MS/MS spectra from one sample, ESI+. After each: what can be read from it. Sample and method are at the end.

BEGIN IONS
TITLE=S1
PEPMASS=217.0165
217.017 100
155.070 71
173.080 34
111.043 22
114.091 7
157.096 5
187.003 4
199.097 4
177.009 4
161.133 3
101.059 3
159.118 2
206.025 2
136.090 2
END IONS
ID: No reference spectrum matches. No confident formula. By mass alone: 111.043 C6H7O2+. Retention 39.3 min.

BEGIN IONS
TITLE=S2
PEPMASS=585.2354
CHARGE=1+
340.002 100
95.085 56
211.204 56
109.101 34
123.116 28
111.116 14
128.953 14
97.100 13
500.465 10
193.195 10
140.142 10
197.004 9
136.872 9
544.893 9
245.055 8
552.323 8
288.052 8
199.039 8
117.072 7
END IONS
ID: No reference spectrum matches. No confident formula. By mass alone: 123.116 C9H15+, 111.116 C8H15+, 109.101 C8H13+, 95.085 C7H11+. Retention 39.4 min.

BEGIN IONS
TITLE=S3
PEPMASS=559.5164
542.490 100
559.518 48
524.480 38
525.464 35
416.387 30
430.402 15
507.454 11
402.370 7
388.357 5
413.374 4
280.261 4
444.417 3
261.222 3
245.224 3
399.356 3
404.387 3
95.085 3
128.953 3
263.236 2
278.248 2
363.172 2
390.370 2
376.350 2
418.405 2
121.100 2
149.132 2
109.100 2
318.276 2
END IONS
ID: Ion formula probably C36H67N2O2+. Retention 39.6 min.
Assigned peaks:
- 388.357 C26H46NO+ (C10H21NO lost)
- 416.387 C28H50NO+ (C8H17NO lost)
- 430.402 C29H52NO+ (C7H15NO lost)
- 524.480 C36H62NO+ (H2O + NH3 lost)
- 542.490 C36H64NO2+ (NH3 lost)
- 559.518 C36H67N2O2+ precursor

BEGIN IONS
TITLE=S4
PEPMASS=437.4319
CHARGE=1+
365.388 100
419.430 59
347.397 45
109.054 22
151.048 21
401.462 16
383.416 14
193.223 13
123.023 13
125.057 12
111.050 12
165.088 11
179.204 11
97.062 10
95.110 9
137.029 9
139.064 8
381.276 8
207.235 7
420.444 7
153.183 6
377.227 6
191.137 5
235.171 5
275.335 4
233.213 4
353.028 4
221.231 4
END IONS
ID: Ion formula probably C29H57O2+. This scan alone may not settle the call. Much of the strong signal is not assigned to this ion. Retention 39.8 min.

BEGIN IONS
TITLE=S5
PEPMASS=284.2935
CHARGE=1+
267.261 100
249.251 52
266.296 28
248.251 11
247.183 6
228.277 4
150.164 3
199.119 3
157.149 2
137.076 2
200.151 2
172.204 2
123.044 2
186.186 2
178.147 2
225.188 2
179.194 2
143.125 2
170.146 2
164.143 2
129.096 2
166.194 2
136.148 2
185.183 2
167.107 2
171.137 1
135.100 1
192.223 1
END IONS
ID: Ion formula probably C18H38NO+. This scan alone may not settle the call. Much of the strong signal is not assigned to this ion. Retention 39.8 min.

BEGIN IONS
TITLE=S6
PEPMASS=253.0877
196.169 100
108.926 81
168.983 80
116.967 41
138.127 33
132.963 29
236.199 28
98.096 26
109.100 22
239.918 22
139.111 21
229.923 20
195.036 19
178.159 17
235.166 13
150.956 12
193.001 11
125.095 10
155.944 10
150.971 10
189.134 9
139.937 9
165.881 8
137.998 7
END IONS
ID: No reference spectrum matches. No confident formula. By mass alone: 139.111 C9H15O+, 109.100 C8H13+. Retention 40.1 min.

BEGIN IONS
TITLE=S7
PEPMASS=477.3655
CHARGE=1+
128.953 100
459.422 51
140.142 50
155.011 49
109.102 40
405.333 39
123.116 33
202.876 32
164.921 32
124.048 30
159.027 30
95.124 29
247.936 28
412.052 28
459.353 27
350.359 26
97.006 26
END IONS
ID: Ion formula probably C28H49N2O4+. This scan alone may not settle the call. Retention 40.2 min.

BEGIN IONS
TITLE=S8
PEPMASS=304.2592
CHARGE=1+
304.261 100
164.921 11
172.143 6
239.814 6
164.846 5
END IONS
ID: The ion is C18H35NNaO+. This ion alone may not settle the call. Retention 40.3 min.

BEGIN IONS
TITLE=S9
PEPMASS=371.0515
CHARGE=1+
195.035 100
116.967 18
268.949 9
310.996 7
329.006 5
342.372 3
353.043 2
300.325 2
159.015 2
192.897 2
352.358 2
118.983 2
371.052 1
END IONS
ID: Reads as metal adduct ion. Retention 40.4 min.

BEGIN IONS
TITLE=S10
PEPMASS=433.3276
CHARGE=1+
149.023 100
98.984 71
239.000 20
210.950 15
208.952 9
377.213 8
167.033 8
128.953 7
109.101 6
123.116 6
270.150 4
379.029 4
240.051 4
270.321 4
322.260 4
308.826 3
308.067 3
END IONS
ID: Ion formula probably C27H45O4+. Retention 40.4 min.

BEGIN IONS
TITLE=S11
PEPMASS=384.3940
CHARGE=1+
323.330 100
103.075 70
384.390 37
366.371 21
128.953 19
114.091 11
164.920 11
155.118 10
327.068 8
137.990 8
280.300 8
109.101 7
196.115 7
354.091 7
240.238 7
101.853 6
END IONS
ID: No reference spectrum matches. No confident formula. By mass alone: 114.091 C6H12NO+, 109.101 C8H13+, 103.075 C5H11O2+. Retention 40.5 min.

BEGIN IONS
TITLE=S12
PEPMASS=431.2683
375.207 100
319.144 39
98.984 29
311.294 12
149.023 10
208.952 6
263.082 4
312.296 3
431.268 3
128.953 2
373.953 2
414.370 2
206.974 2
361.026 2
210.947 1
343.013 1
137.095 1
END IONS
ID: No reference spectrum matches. Candidate ion formulas, none certain: C26H40O3P+ (58% of fragment height). Precursor loses C4H8 to 375.207. Retention 40.9 min.

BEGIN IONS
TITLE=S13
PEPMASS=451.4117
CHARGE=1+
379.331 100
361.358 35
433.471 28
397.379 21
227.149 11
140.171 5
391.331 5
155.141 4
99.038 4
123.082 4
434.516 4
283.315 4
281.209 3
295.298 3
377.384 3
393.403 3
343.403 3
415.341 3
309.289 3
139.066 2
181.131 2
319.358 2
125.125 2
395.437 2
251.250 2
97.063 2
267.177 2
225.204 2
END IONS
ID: The ion is C29H55O3+. This scan alone may not settle the call. Much of the strong signal is not assigned to this ion. Retention 41.2 min.

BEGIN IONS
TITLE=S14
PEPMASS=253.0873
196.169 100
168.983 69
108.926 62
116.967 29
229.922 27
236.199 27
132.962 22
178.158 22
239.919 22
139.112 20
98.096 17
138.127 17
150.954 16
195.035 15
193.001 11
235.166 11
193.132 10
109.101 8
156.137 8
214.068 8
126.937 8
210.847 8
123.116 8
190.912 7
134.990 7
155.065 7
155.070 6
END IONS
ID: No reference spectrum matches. No confident formula. By mass alone: 155.070 C8H11O3+, 139.112 C9H15O+, 123.116 C9H15+, 109.101 C8H13+. Retention 41.3 min.

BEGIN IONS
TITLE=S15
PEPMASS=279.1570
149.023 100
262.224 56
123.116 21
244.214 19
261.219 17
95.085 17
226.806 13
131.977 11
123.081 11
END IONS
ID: Likely formula C16H22O4 ([M+H]+, ion C16H23O4+). Likely class: Benzene and substituted derivatives. This scan alone may not settle the call. Retention 41.3 min.
Assigned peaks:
- 95.085 C7H11+ (C9H12O4 lost)
- 123.081 C8H11O+ (C8H12O3 lost)
- 123.116 C9H15+ (C7H8O4 lost)
- 149.023 C8H5O3+ (C8H18O lost)
Structure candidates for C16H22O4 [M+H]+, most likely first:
- 11% Dibutyl phthalate, CCCCOC(=O)c1ccccc1C(=O)OCCCC
- 3% Octyl hydrogen phthalate, CCCCCCCCOC(=O)c1ccccc1C(=O)O
- 3% Diisobutyl phthalate, CC(C)COC(=O)c1ccccc1C(=O)OCC(C)C
- 83% not listed

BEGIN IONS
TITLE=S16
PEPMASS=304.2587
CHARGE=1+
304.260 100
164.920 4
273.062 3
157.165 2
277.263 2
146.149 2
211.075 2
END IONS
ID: The ion is C18H35NNaO+. This ion alone may not settle the call. Retention 41.5 min.

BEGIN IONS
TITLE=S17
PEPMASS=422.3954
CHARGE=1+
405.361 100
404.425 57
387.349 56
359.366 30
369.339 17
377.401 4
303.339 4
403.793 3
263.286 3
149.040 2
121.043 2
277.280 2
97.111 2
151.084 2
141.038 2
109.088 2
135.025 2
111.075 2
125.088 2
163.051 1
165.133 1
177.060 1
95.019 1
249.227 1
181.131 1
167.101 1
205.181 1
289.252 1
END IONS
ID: Ion formula probably C27H52NO2+. This scan alone may not settle the call. Retention 41.6 min.

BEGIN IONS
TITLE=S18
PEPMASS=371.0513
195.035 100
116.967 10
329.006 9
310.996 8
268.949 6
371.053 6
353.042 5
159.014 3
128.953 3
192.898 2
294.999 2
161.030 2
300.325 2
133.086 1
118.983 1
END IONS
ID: Reads as metal adduct ion. Retention 41.9 min.

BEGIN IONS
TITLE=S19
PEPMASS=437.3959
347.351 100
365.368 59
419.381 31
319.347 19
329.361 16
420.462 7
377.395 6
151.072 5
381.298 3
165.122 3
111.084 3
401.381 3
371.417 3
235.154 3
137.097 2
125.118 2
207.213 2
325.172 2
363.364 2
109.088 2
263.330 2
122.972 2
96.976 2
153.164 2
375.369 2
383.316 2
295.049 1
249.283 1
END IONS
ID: Ion formula probably C28H53O3+. This scan alone may not settle the call. Retention 42.0 min.

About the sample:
Species: Homo sapiens
Mass spectrometer: LTQ Orbitrap Velos
Run details: time: 24 hours; method: lipidomics, positive mode; treatment: MERS-CoV delta4b mutant infection; material: Calu-3 2B4 cells
Data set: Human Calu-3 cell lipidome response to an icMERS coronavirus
